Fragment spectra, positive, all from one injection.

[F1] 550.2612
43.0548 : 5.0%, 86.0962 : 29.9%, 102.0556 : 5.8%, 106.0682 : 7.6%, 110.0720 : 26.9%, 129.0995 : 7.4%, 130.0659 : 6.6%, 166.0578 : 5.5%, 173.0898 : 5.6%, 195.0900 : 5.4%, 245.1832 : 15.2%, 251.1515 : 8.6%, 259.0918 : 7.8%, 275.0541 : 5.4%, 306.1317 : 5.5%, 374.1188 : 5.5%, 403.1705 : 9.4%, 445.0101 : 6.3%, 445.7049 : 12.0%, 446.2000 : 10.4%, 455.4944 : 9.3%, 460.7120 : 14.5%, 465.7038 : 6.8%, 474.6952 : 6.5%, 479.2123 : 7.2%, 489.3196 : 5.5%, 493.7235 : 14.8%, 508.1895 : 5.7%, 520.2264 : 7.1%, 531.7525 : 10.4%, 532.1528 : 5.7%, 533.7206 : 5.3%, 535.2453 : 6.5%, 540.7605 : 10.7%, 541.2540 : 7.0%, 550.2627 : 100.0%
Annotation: Fragments with one fitting formula: 130.0659 C9H8N+, 102.0556 C4H8NO2+, 86.0962 C5H12N+, 43.0548 C3H7+. Often a marker: 130.0659 (indole methylene), 86.0962 (leucine or isoleucine immonium); isomers are possible. No formula scored well. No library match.

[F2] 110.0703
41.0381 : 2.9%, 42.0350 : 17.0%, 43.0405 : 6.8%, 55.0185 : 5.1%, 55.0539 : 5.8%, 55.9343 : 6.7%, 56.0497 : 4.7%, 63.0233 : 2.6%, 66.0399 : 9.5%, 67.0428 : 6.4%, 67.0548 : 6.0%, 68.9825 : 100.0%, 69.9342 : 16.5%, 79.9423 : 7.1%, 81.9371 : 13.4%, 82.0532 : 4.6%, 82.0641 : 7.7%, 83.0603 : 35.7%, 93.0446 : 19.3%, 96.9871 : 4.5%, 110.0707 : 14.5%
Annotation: C5H8N3+; most likely C5H7N3 as [M+H]+. No structure assigned. Much of the strong signal is not assigned to this ion.

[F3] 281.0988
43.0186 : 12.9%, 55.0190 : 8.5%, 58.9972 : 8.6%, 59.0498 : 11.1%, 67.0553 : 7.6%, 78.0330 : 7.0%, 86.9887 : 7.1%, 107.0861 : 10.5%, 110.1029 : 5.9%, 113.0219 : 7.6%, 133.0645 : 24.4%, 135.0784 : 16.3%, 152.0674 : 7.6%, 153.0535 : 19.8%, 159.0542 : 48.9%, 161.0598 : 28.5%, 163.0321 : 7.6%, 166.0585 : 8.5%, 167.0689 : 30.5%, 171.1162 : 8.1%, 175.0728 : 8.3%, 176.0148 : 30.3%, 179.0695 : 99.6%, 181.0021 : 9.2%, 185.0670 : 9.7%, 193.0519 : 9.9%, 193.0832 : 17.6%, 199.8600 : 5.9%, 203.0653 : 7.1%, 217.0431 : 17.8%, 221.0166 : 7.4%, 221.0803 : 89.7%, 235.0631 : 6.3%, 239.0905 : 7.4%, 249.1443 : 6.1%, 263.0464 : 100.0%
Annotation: Fragments with one fitting formula: 107.0861 C8H11+, 67.0553 C5H7+, 59.0498 C3H7O+, 43.0186 C2H3O+. No formula scored well. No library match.

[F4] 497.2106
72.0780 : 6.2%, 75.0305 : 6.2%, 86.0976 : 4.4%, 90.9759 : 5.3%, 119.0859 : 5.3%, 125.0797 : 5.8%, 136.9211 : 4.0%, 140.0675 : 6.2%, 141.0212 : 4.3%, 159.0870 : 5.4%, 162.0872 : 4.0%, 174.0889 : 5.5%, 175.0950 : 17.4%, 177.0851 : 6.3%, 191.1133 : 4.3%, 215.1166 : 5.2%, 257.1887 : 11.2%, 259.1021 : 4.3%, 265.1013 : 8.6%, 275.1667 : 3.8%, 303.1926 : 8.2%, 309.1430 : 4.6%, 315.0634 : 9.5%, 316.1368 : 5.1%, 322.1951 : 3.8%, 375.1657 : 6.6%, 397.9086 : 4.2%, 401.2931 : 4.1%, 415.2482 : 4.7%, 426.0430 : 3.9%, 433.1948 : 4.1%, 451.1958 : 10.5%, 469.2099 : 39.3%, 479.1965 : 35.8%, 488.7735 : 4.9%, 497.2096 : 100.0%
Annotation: Neutral losses: CH2O2 + H2O to 433.1948. Fragments with one fitting formula: 119.0859 C9H11+. No formula scored well. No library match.

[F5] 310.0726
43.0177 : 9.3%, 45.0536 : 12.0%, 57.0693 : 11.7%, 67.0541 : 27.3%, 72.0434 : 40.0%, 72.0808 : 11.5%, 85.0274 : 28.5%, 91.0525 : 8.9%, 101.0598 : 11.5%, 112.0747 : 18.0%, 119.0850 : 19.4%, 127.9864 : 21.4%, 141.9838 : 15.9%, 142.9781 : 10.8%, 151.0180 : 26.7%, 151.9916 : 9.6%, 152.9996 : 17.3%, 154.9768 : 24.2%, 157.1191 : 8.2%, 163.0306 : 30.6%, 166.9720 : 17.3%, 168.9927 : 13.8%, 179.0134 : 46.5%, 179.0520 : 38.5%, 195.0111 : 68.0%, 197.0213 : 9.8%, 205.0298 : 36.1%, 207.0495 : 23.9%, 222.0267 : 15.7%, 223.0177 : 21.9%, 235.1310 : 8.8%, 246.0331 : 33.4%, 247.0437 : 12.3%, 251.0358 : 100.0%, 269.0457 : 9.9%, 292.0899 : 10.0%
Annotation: Fragments with one fitting formula: 119.0850 C9H11+, 72.0808 C4H10N+, 72.0434 C3H6NO+, 67.0541 C5H7+, 57.0693 C4H9+, 43.0177 C2H3O+. Formula candidates: C12H17NNaO5S+ (score 0.11, explains 96%). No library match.

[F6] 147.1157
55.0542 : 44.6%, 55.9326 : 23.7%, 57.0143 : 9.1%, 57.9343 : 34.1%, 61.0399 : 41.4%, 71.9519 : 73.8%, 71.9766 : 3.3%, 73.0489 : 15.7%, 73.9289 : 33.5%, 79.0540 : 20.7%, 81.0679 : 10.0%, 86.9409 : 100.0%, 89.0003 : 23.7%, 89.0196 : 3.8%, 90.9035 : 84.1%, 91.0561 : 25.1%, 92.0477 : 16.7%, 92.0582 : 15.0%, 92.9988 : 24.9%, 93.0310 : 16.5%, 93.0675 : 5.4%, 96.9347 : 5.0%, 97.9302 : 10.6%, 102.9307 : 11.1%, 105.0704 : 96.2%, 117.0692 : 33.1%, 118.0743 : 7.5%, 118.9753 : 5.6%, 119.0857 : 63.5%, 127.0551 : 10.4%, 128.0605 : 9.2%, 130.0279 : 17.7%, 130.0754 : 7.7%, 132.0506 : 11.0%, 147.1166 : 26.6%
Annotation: Ion formula probably C11H15+. The call may need more than this one scan. Much of the strong signal is not assigned to this ion.

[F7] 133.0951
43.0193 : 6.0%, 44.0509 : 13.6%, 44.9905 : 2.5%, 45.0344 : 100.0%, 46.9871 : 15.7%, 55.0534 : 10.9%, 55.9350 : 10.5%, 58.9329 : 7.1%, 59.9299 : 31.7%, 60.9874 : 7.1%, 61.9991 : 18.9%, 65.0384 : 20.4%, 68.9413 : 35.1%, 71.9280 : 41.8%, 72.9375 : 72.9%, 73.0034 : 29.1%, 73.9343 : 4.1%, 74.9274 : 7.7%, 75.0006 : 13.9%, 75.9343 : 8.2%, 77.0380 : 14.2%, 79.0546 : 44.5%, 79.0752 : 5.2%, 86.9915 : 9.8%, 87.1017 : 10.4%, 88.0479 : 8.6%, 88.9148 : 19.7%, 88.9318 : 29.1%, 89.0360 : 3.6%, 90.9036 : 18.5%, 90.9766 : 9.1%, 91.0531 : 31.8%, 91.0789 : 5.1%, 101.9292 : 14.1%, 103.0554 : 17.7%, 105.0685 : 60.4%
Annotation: Fragments with one fitting formula: 55.0534 C4H7+. No formula scored well. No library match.

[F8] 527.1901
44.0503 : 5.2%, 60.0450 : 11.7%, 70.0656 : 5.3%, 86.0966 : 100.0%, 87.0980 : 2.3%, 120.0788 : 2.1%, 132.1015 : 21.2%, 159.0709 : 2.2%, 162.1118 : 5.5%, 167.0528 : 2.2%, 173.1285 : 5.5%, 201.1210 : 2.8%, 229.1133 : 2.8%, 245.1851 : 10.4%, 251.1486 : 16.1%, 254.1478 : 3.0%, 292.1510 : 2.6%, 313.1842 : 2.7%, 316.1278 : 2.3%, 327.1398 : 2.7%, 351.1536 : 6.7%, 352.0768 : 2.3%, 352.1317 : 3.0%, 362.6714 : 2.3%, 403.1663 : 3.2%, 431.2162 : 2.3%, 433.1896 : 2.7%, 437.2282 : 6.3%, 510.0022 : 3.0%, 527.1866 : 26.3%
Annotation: Fragments with one fitting formula: 86.0966 C5H12N+, 70.0656 C4H8N+, 60.0450 C2H6NO+, 44.0503 C2H6N+. Often a marker: 86.0966 (leucine or isoleucine immonium); isomers are possible. No formula scored well. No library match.

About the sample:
Organism: Homo sapiens
Acquired on: 6545 Q-TOF LC/MS
Study: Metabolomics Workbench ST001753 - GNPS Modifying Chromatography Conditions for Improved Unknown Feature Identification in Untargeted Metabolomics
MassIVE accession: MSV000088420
